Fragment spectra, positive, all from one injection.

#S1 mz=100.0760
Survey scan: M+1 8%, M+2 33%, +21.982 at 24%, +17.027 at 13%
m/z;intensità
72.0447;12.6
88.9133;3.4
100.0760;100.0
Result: Composition C5H10NO+; not identified further. This scan alone may not settle the call. Elutes at 10.5 min. Energy setting: 40.
Possible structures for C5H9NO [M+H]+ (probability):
16% Butyl isocyanate, CCCCN=C=O
84% other
Assigned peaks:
72.0447 C3H6NO+ loss of C2H4
100.0760 C5H10NO+ precursor

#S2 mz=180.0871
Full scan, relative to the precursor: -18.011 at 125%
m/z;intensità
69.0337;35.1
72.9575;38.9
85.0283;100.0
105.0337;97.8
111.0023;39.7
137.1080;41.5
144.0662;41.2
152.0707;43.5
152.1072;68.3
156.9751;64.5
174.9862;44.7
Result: Tentative composition C6H14NO5+. Elutes at 10.5 min. Energy setting: 40.

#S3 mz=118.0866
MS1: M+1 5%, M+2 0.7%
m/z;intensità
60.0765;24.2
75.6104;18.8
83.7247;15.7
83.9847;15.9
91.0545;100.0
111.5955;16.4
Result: Tentative composition C5H12NO2+. Much of the strong signal is not assigned to this ion. Elutes at 10.6 min. Energy setting: 40.

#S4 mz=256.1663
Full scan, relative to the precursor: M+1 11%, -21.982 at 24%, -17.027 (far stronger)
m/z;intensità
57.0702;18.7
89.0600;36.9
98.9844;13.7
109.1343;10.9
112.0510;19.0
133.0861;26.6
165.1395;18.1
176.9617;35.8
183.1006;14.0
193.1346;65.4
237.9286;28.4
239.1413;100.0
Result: Fragments with one fitting formula: 165.1395 C10H17N2+, 133.0861 C6H13O3+, 112.0510 C4H6N3O+, 89.0600 C4H9O2+, 57.0702 C4H9+. Commonly read as 133.0861 (polyethylene glycol unit), 89.0600 (polyethylene glycol unit), though other structures fit. No confident formula. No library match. Elutes at 10.6 min. Energy setting: 40.

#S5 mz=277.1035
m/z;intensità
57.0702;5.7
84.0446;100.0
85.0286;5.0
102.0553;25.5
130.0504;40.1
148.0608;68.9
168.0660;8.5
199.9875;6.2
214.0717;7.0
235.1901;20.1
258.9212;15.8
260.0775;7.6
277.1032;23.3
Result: Likely .gamma.-Glutamyl-L-glutamic Acid, NC(CCC(=O)NC(CCC(=O)O)C(=O)O)C(=O)O (C10H16N2O7, [M+H]+). Likely class: Carboxylic acids and derivatives. The spectrum may be mixed. Elutes at 10.6 min. Energy setting: 40.
Possible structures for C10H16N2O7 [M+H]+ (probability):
81% .gamma.-Glutamyl-L-glutamic Acid, NC(CCC(=O)NC(CCC(=O)O)C(=O)O)C(=O)O
5% Glu-glu, NC(CCC(=O)O)C(=O)NC(CCC(=O)O)C(=O)O
14% other
Assigned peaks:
57.0702 C4H9+
84.0446 C4H6NO+
85.0286 C4H5O2+
102.0553 C4H8NO2+ (piece *CCC(N)C(=O)O)
130.0504 C5H8NO3+ (piece *C(=O)CCC(N)C(=O)O)
148.0608 C5H10NO4+ (piece *NC(CCC(=O)O)C(=O)O)
168.0660 C8H10NO3+
214.0717 C9H12NO5+ loss of CH5NO2
260.0775 C10H14NO7+ loss of NH3
277.1032 C10H17N2O7+ precursor

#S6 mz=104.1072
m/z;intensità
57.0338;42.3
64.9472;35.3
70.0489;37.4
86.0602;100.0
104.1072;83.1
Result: Tentative composition C5H14NO+. Much of the strong signal is not assigned to this ion. The spectrum may be mixed. Elutes at 10.6 min. Energy setting: 40.

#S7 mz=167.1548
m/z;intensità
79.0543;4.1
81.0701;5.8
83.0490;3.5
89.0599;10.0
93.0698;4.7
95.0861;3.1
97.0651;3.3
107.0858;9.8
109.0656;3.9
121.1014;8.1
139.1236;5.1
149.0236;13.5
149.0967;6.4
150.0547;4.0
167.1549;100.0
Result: Composition C10H19N2+; not identified further. The spectrum may be mixed. Elutes at 10.6 min. Energy setting: 40.

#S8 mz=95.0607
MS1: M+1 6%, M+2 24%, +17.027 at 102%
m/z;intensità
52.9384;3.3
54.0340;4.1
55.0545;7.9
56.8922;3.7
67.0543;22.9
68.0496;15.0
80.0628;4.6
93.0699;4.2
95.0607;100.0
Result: Likely formula C5H6N2 ([M+H]+, ion C5H7N2+). Elutes at 10.7 min. Energy setting: 40.

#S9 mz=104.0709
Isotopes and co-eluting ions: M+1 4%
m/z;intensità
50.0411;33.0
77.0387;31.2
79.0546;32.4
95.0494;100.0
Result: Composition C4H10NO2+; not identified further. Much of the strong signal is not assigned to this ion. Elutes at 10.7 min. Energy setting: 40.

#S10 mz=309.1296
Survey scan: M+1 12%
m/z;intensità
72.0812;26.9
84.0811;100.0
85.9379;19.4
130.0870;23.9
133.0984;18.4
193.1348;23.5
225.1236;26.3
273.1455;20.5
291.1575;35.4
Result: Fragments with one fitting formula: 130.0870 C6H12NO2+, 84.0811 C5H10N+, 72.0812 C4H10N+. Commonly read as 84.0811 (lysine or pipecolate immonium), though other structures fit. No confident formula. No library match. Elutes at 10.7 min. Energy setting: 40.

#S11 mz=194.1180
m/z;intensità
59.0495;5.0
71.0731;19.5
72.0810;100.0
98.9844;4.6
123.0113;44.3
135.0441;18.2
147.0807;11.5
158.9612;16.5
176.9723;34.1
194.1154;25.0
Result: Fragments with one fitting formula: 72.0810 C4H10N+. No confident formula. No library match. The spectrum may be mixed. Elutes at 10.7 min. Energy setting: 40.

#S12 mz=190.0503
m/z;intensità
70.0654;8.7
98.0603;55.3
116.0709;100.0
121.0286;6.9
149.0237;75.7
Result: Tentative composition C10H8NO3+. The spectrum may be mixed. Elutes at 10.7 min. Energy setting: 40.

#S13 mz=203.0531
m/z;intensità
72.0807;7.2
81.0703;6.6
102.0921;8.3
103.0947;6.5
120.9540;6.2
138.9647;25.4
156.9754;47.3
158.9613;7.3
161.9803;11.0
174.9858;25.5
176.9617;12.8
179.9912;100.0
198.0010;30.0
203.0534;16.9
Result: No confident formula. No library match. Elutes at 10.8 min. Energy setting: 40.

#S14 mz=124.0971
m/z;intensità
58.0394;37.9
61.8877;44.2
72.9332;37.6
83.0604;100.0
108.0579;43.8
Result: Tentative composition C4H14NO3+. This ion alone may not settle the call. The spectrum may be mixed. Elutes at 10.8 min. Energy setting: 40.

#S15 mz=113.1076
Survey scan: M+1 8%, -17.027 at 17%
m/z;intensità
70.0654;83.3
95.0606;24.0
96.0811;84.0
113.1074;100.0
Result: Likely formula C6H12N2 ([M+H]+, ion C6H13N2+). Elutes at 10.8 min. Energy setting: 40.
Assigned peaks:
70.0654 C4H8N+ loss of C2H5N
96.0811 C6H10N+ loss of NH3
113.1074 C6H13N2+ precursor

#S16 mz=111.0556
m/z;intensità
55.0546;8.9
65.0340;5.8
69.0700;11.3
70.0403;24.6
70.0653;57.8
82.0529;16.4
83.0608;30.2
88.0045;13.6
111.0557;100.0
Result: Likely formula C5H6N2O ([M+H]+, ion C5H7N2O+). The spectrum may be mixed. Elutes at 10.8 min. Energy setting: 40.

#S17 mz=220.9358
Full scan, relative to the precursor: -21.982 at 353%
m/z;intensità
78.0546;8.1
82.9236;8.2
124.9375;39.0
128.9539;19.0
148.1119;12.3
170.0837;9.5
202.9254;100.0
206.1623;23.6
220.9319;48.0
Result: Reads as inorganic or metal-containing ion. Elutes at 10.8 min. Energy setting: 40.

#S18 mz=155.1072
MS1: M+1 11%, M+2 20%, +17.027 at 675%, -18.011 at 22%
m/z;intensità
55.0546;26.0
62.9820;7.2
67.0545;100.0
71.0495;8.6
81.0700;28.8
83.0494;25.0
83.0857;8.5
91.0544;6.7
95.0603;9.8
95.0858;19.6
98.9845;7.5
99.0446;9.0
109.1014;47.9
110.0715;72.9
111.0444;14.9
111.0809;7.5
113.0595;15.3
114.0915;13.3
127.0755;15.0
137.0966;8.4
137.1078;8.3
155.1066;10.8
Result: Likely formula C9H14O2 ([M+H]+, ion C9H15O2+). Elutes at 10.8 min. Energy setting: 40.
Possible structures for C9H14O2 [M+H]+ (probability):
6% 5-pentyl-3H-furan-2-one, CCCCCC1=CCC(=O)O1
94% other
Assigned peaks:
55.0546 C4H7+
67.0545 C5H7+ loss of C4H8O2
71.0495 C4H7O+ loss of C5H8O
81.0700 C6H9+ loss of C3H6O2
83.0494 C5H7O+ loss of C4H8O
83.0857 C6H11+ loss of C3H4O2
91.0544 C7H7+ loss of C2H8O2
95.0858 C7H11+ loss of C2H4O2
99.0446 C5H7O2+ loss of C4H8
109.1014 C8H13+ loss of CH2O2
111.0444 C6H7O2+ loss of C3H8
111.0809 C7H11O+ loss of C2H4O
113.0595 C6H9O2+ loss of C3H6
127.0755 C7H11O2+ loss of C2H4
137.0966 C9H13O+ loss of H2O
155.1066 C9H15O2+ precursor

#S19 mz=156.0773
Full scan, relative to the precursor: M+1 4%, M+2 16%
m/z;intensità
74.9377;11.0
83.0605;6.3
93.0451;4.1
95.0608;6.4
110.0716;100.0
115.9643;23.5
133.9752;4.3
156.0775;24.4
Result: [M+H]+ of C6H9N3O2; probably histidine, NC(Cc1c[nH]cn1)C(=O)O or a near isomer. Elutes at 10.8 min. Energy setting: 40.
Possible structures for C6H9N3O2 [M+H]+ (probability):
42% histidine, NC(Cc1c[nH]cn1)C(=O)O
58% other
Assigned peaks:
83.0605 C4H7N2+ loss of C2H3NO2
93.0451 C5H5N2+ loss of CH5NO2
95.0608 C5H7N2+ loss of CH3NO2
110.0716 C5H8N3+ loss of CH2O2
156.0775 C6H10N3O2+ precursor

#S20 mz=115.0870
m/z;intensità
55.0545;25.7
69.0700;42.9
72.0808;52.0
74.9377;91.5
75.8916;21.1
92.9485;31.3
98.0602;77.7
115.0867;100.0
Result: Losses from the precursor: NH3 to 98.0602, HNCO to 72.0808. Fragments with one fitting formula: 98.0602 C5H8NO+, 72.0808 C4H10N+, 69.0700 C5H9+, 55.0545 C4H7+. No confident formula. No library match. The spectrum may be mixed. Elutes at 10.9 min. Energy setting: 40.

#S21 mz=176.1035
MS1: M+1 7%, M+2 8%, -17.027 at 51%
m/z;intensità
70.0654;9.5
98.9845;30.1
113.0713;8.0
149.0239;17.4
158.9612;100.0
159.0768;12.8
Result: Likely Citrulline, NC(=O)NCCCC(N)C(=O)O (C6H13N3O3, [M+H]+). Much of the strong signal is not assigned to this ion. Elutes at 10.9 min. Energy setting: 40.

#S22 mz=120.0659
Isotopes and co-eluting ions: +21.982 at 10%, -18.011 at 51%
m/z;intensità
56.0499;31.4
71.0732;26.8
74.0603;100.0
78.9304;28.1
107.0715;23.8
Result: Likely formula C4H9NO3 ([M+H]+, ion C4H10NO3+). Elutes at 11.0 min. Energy setting: 40.
Possible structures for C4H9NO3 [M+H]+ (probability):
30% Homoserine, NC(CCO)C(=O)O
6% threonine, CC(O)C(N)C(=O)O
4% 2-(dimethylamino)-2-hydroxyacetic acid, CN(C)C(O)C(=O)O
60% other
Assigned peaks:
56.0499 C3H6N+ loss of CH2O2 + H2O
74.0603 C3H8NO+ loss of CH2O2

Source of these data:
Mass spectrometer: Thermo Q Exactive HF-X Orbitrap
Method: positive ion data-dependent MS/MS
Run type: pooled QC
Sample: chromatography: HILIC; SeQuant ZIC- pHILIC (150 x 2.1mm,5um); material: Blood (serum)
Study: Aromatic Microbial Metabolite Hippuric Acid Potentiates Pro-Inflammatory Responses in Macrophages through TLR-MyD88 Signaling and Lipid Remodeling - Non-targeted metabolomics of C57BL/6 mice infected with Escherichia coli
